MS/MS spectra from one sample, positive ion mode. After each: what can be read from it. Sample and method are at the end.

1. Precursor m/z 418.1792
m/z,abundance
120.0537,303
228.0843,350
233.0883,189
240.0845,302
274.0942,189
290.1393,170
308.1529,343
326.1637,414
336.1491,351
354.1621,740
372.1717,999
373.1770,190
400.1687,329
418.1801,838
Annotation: Precursor loses H2O to 400.1687, CH2O2 to 372.1717, CH2O2 + H2O to 354.1621. RT = 3.3 min

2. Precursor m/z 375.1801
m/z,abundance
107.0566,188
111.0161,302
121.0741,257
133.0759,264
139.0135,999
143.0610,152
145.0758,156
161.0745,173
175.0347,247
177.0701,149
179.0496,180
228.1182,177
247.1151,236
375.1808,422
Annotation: Small ions: 145.0758 C9H9N2+, 139.0135 C5H3N2O3+, 133.0759 C8H9N2+. RT = 3.4 min

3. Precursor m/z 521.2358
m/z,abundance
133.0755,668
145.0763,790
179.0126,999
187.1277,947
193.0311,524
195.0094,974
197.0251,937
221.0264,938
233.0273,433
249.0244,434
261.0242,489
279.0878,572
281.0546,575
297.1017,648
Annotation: Small ions: 145.0763 C9H9N2+, 133.0755 C8H9N2+. RT = 3.4 min

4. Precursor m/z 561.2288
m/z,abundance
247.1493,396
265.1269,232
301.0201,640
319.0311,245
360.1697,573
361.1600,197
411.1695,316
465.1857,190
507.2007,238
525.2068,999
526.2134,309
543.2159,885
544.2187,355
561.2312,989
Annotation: Precursor loses H2O to 543.2159, 2 H2O to 525.2068. Formula candidates: C28H37N2O8S+ 0.23. RT = 3.4 min

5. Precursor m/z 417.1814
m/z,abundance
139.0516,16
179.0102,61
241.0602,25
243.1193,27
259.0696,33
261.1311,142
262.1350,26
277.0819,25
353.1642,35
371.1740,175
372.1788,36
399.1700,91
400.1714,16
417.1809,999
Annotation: Precursor loses H2O to 399.1700, CH2O2 to 371.1740, CH2O2 + H2O to 353.1642. RT = 3.4 min

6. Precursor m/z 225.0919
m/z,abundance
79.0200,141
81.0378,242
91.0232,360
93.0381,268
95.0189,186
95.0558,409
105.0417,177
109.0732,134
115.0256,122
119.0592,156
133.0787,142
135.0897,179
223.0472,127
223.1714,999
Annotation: No confident match or formula. RT = 3.4 min

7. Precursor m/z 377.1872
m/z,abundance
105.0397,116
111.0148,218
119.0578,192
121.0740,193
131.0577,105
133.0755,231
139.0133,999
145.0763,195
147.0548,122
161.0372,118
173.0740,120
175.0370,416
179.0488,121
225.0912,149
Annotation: Small ions: 145.0763 C9H9N2+, 139.0133 C5H3N2O3+, 133.0755 C8H9N2+. RT = 3.4 min

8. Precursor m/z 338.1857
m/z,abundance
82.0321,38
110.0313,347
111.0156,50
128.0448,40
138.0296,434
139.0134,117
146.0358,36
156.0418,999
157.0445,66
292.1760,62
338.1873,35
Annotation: Small ions: 138.0296 C5H4N3O2+. RT = 3.4 min

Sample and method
Source: Chroogomphus tometosus
Acquired on: impact HD
Sample: extract: methanol; setting: wild collected, mushroom festival, rural; material: mushroom fruiting body tissue
Title: Mount Pisgah Mushrooms 2019 Samples
MassIVE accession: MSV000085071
